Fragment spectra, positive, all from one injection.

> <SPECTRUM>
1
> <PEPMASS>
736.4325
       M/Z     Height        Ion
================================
   87.0441         12  C4H7O2+
   89.0599         35  C4H9O2+
   99.0433         12  C5H7O2+
  111.0440         10  C6H7O2+
  125.0591         12  C7H9O2+
  129.0532          8
  131.0701          9 C6H11O3+
  133.0858        100
  134.0917          9
  155.0717         24
  173.0782         11
  175.0953         10
  177.1115         36 C8H17O4+
  199.0973         12 C10H15O4+
  287.1497         12 C14H23O6+
  305.1610          9 C14H25O7+
  481.2662          8
  622.0252          7
  719.4100         42
  720.4163         19
  734.4189         26
  736.4365         26 C32H66NO17+ precursor
Interpretation: Tentative composition C32H66NO17+. Estimated probability 0.56. Eluted at 4.0 min.

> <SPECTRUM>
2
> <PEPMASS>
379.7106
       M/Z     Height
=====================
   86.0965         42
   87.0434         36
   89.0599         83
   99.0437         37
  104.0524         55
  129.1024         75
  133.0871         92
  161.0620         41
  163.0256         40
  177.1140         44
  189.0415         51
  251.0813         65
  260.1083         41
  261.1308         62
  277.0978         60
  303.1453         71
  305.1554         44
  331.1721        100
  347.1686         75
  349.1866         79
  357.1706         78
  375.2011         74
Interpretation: Small ions: 129.1024 C6H13N2O+, 89.0599 C4H9O2+, 86.0965 C5H12N+. No confident formula. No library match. Eluted at 4.0 min.

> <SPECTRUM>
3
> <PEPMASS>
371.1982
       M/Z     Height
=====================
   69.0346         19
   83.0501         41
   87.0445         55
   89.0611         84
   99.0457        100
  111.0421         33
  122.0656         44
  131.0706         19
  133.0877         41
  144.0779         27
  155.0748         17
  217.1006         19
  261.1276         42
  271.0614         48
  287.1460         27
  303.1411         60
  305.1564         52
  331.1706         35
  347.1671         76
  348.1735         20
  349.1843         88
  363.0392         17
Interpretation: Small ions: 131.0706 C6H11O3+, 87.0445 C4H7O2+. No confident formula. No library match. Eluted at 4.0 min.

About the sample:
Source given for the study: food metagenome
Instrument: maXis
Method: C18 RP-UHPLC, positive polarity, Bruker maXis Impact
Extract: ethanol
Study: GFOP - Food - Plate5 meat
